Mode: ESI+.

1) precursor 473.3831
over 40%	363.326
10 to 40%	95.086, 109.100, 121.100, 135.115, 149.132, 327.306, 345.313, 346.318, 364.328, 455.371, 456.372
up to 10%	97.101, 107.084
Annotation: Mass differences fit H2O to 455.371. Main product ions: 455.371 C27H51O5+, 363.326 C24H43O2+, 345.313 C24H41O+, 121.100 C9H13+, 109.100 C8H13+, 95.086 C7H11+. Probably MG 24:1;O2, C27H52O6, as [M+H]+. Estimated probability 0.76. tR 7.6 min.

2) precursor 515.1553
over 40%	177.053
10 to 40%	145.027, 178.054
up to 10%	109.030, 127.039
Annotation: Main product ions: 177.053 C10H9O3+, 145.027 C9H5O2+. Best ion formula, uncertain: C26H27O11+. Estimated probability 0.90. tR 5.1 min.

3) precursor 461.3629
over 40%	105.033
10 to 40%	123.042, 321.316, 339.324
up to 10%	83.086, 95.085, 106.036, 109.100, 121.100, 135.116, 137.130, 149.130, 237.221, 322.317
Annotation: Peaks explained: 321.316 C22H41O+, 123.042 C7H7O2+, 105.033 C7H5O+. Best ion formula, uncertain: C29H49O4+. Estimated probability 0.69. tR 9.3 min.

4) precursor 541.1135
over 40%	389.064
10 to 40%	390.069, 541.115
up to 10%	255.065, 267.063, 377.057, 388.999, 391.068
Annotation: Ranked ion formulas (unconfirmed): C23H25O15+ (score 0.29, explains 100%). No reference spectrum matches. tR 4.6 min.

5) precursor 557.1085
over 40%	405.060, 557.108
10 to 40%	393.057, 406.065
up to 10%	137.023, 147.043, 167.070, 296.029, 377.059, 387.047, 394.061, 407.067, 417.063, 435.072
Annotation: Fragments: 435.072 C23H15O9+, 405.060 C22H13O8+, 393.057 C21H13O8+. Best ion formula, uncertain: C30H21O11+. Estimated probability 0.70. tR 5.1 min.
Chance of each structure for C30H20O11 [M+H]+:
  O=c1cc2oc(-c3ccc(O)c(O)c3)c(O)c3c4c(O)c5c(cc4oc(c1)c23)OC(c1ccc(O)c(O)c1)C(O)C5, p=0.26
  O=c1cc2oc(-c3ccc(O)c(O)c3)c(O)c3c4c(O)cc5c(c4oc(c1)c23)CC(O)C(c1ccc(O)c(O)c1)O5, p=0.19
  none of these, p=0.55

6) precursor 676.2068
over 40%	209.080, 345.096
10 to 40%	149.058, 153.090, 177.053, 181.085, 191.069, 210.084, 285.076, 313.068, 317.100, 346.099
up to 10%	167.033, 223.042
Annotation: Ranked ion formulas (unconfirmed): C28H38NO18+ (score 0.42, explains 96%). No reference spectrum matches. tR 5.0 min.

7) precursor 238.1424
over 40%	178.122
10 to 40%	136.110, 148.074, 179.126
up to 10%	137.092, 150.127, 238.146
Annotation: Fragment formulas: 178.122 C11H16NO+, 148.074 C9H10NO+, 136.110 C9H14N+. C13H20NO3+; most likely C13H19NO3 as [M+H]+. No structure assigned. Estimated probability 0.85. tR 5.4 min.

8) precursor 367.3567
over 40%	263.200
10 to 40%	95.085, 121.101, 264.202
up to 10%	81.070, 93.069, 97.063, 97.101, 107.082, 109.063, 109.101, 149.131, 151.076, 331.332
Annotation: Ion formula C24H47O2+; adduct and structure open. This scan alone may not settle the call. Much of the strong signal is not assigned to this ion. tR 8.3 min.

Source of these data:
Source given for the study: food metagenome
Mass spectrometer: maXis
Preparation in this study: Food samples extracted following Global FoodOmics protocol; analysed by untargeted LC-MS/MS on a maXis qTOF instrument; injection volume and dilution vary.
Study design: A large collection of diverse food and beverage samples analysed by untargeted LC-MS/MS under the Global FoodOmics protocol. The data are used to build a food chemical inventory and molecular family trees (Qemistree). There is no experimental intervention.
Material: husk of betel nut
Method: dilution 1x
Study: GFOP - subsets - Qemistree
